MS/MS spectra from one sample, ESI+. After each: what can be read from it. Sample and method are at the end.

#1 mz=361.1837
- main peaks (> 25 %): 215.1254 [C9H20NaO4+], 361.1837 [C15H30NaO8+ precursor]
- other peaks (≤ 25 %): 86.0970, 93.0706, 105.0704, 120.0813, 129.0187, 163.0750, 185.1154 [C8H18NaO3+], 188.0711, 202.1267, 229.1410 [C10H22NaO4+], 255.1210, 289.1259 [C11H22NaO7+ (loss of C4H8O)], 303.1418 [C12H24NaO7+ (loss of C3H6O)], 326.1326, 343.0917, 343.1657
Call: Ion formula probably C15H30NaO8+. RT 4.1 min.

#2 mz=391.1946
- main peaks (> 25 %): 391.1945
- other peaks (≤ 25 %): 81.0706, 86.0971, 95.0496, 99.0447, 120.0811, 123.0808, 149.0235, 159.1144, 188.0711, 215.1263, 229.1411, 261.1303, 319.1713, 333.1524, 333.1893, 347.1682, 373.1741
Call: Mass differences fit C6H10O5 to 229.1411. Low-mass fragments fit 123.0808 C8H11O+, 120.0811 C8H10N+, 99.0447 C5H7O2+, 95.0496 C6H7O+, 86.0971 C5H12N+. RT 4.2 min.

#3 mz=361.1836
- main peaks (> 25 %): 361.1840 [C15H30NaO8+ precursor]
- other peaks (≤ 25 %): 86.0971, 87.1004, 121.0650 [C8H9O+], 185.1154 [C8H18NaO3+], 201.1255, 202.1275, 215.1257 [C9H20NaO4+], 229.1412 [C10H22NaO4+], 289.1259, 303.1418 [C12H24NaO7+ (loss of C3H6O)], 329.1499
Call: C15H30NaO8+; most likely C15H30O8 as [M+Na]+. No structure assigned. Another ion of the same compound would help confirm this. RT 4.2 min.

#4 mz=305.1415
- main peaks (> 25 %): 113.0601 [C6H9O2+], 135.0477 [C5H11O2S+], 305.1431 [C14H25O5S+ precursor]
- other peaks (≤ 25 %): 86.0606, 142.0865, 161.0633, 287.1366
Call: Ion formula probably C14H25O5S+. RT 4.2 min.

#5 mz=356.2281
- main peaks (> 25 %): 87.0447 [C4H7O2+], 89.0603 [C4H9O2+], 131.1068 [C7H15O2+], 207.1592 [C10H23O4+]
- other peaks (≤ 25 %): 99.0446 [C5H7O2+], 103.0394 [C4H7O3+], 107.0707 [C4H11O3+], 113.0601 [C6H9O2+], 117.0913 [C6H13O2+], 131.0704 [C6H11O3+], 133.0861 [C6H13O3+], 163.1331 [C8H19O3+], 177.1124 [C8H17O4+], 257.1176, 275.1276, 303.1229, 321.1336, 339.1443
Call: C15H34NO8+; most likely C15H30O8 as [M+NH4]+. No structure assigned. RT 4.3 min.

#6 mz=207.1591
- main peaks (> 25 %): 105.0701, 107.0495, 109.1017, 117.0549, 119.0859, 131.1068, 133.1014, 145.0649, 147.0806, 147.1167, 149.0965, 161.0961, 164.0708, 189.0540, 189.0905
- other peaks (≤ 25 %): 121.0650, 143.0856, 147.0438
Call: C10H23O4+; most likely C10H22O4 as [M+H]+. No structure assigned. RT 4.3 min.

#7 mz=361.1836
- main peaks (> 25 %): 361.1837 [C15H30NaO8+ precursor]
- other peaks (≤ 25 %): 86.0970, 185.1167, 199.1232, 201.1241, 202.1270, 215.1255 [C9H20NaO4+], 227.1199, 229.1412 [C10H22NaO4+], 255.1133, 273.1236, 283.1079, 289.1611, 301.1183, 303.1413 [C12H24NaO7+ (loss of C3H6O)], 315.1314, 333.1453, 343.1279
Call: C15H30NaO8+; most likely C15H30O8 as [M+Na]+. No structure assigned. Another ion of the same compound would help confirm this. RT 4.3 min.

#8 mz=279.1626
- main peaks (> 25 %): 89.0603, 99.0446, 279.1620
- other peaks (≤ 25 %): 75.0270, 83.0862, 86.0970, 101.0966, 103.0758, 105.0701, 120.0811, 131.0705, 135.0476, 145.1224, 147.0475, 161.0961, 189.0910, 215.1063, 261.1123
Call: Low-mass fragments fit 145.1224 C8H17O2+, 131.0705 C6H11O3+, 120.0811 C8H10N+, 105.0701 C8H9+, 103.0758 C5H11O2+, 101.0966 C6H13O+, 89.0603 C4H9O2+, 86.0970 C5H12N+, 83.0862 C6H11+. Often a marker: 89.0603 (polyethylene glycol unit), 86.0970 (leucine or isoleucine immonium); isomers are possible. RT 4.4 min.

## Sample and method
Source given for the study: environmental samples
Instrument: Q Exactive
Study design: Coastal seawater dissolved organic matter extracted by solid phase (PPL) from Hawaii sites was profiled by non-targeted LC-MS/MS. Samples come from two surveys (SMART and MBHUI) with blanks and QC runs.
Preparation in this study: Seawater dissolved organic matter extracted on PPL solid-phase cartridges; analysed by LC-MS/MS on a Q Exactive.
Sample: setting: coastal survey (SMART); extract: PPL solid phase extraction; material: seawater dissolved organic matter (PPL extract)
Title: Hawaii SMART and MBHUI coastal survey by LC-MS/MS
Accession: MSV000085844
